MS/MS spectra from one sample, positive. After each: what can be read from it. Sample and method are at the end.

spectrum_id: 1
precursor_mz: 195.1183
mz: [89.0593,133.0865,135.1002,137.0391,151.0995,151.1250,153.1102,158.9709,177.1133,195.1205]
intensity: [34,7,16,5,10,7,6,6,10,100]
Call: No annotation. RT 0.9 min.

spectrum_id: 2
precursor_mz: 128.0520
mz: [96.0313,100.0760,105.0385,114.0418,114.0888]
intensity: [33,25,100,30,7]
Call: The ion is C6H10NS+. This scan alone may not settle the call. Much of the strong signal is not assigned to this ion. RT 0.9 min.

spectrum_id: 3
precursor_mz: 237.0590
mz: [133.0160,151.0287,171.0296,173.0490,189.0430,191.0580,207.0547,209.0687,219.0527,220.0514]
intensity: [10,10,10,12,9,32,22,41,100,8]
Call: Likely metal adduct ion. RT 0.9 min.

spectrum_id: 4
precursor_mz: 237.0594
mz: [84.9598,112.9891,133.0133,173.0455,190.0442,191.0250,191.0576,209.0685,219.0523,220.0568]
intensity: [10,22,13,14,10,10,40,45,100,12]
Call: Ranked ion formulas (unconfirmed): C9H9N4O4+ 0.12. RT 0.9 min.

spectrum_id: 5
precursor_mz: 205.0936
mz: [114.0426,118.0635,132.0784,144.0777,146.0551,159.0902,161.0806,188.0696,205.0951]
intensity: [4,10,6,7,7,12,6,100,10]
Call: Ranked ion formulas (unconfirmed): C9H12F3N2+ 0.20; C9H14N2NaO2+ 0.12. RT 1.0 min.

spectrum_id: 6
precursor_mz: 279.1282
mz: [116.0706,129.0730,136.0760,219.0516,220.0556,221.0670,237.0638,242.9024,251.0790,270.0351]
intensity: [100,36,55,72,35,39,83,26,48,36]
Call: By mass alone: 116.0706 C5H10NO2+. RT 1.2 min.

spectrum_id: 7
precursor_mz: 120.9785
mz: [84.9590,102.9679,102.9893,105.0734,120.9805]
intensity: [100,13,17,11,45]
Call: Likely inorganic or metal-containing ion. This scan alone may not settle the call. RT 1.2 min.

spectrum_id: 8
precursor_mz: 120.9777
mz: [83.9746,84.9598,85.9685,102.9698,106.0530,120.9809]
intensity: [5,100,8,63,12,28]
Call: Likely inorganic or metal-containing ion. RT 1.2 min.

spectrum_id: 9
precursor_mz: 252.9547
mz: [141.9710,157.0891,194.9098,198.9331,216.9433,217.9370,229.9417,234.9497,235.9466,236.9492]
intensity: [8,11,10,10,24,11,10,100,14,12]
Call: Likely inorganic or metal-containing ion. RT 1.3 min.

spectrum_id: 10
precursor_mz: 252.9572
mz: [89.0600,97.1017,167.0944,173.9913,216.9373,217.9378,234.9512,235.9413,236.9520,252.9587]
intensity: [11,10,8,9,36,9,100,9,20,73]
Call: Likely inorganic or metal-containing ion. This scan alone may not settle the call. RT 1.3 min.

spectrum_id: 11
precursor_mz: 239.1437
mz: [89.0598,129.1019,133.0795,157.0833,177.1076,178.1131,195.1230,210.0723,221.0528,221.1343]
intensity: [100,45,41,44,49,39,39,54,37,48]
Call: Losses from the precursor: H2O to 221.1343. By mass alone: 89.0598 C4H9O2+. Commonly read as 89.0598 (polyethylene glycol unit), though other structures fit. RT 1.3 min.

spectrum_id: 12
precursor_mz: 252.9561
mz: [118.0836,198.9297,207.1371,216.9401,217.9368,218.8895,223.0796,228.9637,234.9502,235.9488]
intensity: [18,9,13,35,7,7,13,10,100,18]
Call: Likely inorganic or metal-containing ion. RT 1.3 min.

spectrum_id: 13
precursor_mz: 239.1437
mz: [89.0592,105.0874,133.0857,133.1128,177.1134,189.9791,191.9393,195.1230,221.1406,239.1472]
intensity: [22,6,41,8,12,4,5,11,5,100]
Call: By mass alone: 89.0592 C4H9O2+. Commonly read as 89.0592 (polyethylene glycol unit), though other structures fit. Ranked ion formulas (unconfirmed): C10H24O4P+ 0.10. RT 1.4 min.

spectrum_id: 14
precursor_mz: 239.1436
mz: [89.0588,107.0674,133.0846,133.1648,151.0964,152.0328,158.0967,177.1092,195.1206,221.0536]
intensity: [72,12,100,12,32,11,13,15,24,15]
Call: By mass alone: 89.0588 C4H9O2+. Commonly read as 89.0588 (polyethylene glycol unit), though other structures fit. RT 1.4 min.

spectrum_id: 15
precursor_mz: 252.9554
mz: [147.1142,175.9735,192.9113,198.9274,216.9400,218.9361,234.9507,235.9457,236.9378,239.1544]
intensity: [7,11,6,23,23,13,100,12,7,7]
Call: Likely inorganic or metal-containing ion. RT 1.5 min.

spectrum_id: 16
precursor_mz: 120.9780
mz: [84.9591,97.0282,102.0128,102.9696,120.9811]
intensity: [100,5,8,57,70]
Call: Likely inorganic or metal-containing ion. RT 1.5 min.

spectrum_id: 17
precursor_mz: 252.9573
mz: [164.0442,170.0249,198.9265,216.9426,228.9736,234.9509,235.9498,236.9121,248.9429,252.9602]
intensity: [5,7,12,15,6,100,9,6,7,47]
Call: Likely inorganic or metal-containing ion. RT 1.5 min.

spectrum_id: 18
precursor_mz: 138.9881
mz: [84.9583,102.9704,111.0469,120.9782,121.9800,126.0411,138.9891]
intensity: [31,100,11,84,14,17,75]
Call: Likely inorganic or metal-containing ion. This scan alone may not settle the call. RT 1.6 min.

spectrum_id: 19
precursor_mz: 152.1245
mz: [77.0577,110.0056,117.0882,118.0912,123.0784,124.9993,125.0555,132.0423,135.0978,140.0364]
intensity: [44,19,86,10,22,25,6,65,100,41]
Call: Losses from the precursor: NH3 to 135.0978, H2O + NH3 to 117.0882. RT 1.6 min.

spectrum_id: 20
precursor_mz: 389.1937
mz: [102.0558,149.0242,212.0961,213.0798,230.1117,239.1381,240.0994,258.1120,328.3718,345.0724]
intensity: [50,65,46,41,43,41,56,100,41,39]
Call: By mass alone: 102.0558 C4H8NO2+. RT 1.6 min.

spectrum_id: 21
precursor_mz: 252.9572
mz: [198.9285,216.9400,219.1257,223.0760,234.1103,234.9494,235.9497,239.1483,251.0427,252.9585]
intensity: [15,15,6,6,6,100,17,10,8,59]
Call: Likely inorganic or metal-containing ion. RT 1.6 min.

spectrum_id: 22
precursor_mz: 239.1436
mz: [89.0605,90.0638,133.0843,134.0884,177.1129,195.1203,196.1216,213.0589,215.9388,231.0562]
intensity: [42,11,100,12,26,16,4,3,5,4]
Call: By mass alone: 89.0605 C4H9O2+. Commonly read as 89.0605 (polyethylene glycol unit), though other structures fit. Ranked ion formulas (unconfirmed): C10H24O4P+ 0.28. RT 1.7 min.

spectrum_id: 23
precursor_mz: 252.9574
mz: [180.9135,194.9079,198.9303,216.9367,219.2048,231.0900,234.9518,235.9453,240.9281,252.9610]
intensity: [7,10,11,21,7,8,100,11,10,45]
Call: Likely inorganic or metal-containing ion. RT 1.7 min.

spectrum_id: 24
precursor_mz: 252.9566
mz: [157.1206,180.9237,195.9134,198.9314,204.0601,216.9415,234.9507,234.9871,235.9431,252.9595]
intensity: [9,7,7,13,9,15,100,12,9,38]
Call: Likely inorganic or metal-containing ion. RT 1.7 min.

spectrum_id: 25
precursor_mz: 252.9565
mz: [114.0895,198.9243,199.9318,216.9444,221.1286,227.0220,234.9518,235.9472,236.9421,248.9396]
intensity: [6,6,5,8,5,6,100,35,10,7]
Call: Likely inorganic or metal-containing ion. RT 1.8 min.

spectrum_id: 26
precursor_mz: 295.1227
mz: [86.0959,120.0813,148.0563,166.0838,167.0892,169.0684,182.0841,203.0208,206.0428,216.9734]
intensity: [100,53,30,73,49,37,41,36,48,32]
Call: By mass alone: 86.0959 C5H12N+. Commonly read as 86.0959 (leucine or isoleucine immonium), though other structures fit. RT 1.9 min.

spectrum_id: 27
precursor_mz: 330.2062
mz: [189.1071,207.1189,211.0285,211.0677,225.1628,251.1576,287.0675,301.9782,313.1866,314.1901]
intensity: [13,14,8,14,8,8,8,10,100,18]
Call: Ion formula probably C20H28NO3+. This scan alone may not settle the call. Much of the strong signal is not assigned to this ion. RT 1.9 min.

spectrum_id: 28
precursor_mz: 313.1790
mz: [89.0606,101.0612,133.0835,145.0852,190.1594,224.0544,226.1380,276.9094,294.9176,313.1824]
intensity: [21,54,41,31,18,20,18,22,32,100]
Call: By mass alone: 89.0606 C4H9O2+. Commonly read as 89.0606 (polyethylene glycol unit), though other structures fit. RT 1.9 min.

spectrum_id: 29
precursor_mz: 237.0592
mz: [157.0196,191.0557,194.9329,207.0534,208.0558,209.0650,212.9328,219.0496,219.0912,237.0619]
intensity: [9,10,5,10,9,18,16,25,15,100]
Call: Losses from the precursor: H2O to 219.0496, CO to 209.0650, CH2O2 to 191.0557. RT 2.0 min.

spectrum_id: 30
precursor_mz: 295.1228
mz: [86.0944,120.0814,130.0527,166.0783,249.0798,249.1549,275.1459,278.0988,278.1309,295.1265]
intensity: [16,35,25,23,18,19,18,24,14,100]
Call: Losses from the precursor: NH3 to 278.0988, C2H6O to 249.0798, C5H7NO3 to 166.0783. By mass alone: 120.0814 C8H10N+. Commonly read as 120.0814 (phenylalanine immonium), though other structures fit. Ranked ion formulas (unconfirmed): C13H19N4O2S+ 0.41. RT 2.0 min.

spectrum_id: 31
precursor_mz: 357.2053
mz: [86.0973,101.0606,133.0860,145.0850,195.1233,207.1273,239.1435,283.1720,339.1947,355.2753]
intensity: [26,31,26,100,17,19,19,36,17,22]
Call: Losses from the precursor: H2O to 339.1947. By mass alone: 86.0973 C5H12N+. Commonly read as 86.0973 (leucine or isoleucine immonium), though other structures fit. RT 2.2 min.

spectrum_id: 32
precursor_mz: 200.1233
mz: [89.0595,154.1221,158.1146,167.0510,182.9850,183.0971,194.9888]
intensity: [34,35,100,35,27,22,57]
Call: Losses from the precursor: NH3 to 183.0971. By mass alone: 89.0595 C4H9O2+. Commonly read as 89.0595 (polyethylene glycol unit), though other structures fit. RT 2.2 min.

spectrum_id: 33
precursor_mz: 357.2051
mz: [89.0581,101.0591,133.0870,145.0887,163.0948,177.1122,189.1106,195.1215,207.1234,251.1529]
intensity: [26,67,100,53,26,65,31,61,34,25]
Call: By mass alone: 89.0581 C4H9O2+. Commonly read as 89.0581 (polyethylene glycol unit), though other structures fit. RT 2.2 min.

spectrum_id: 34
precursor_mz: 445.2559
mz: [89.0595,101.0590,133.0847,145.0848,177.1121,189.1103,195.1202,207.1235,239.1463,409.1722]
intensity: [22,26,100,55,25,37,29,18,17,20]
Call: By mass alone: 89.0595 C4H9O2+. Commonly read as 89.0595 (polyethylene glycol unit), though other structures fit. RT 2.5 min.

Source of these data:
Species: Homo sapiens
Acquired on: maXis
Study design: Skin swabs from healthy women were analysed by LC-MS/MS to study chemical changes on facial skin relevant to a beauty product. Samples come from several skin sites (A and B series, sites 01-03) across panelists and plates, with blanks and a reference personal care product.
This injection: material: facial skin swab; extract: ethanol-water 1:1; clinical group: healthy; method: C18 reverse phase, ESI positive, maXis
Project: Shiseido skin samples
Tags: skin, beauty products
Repository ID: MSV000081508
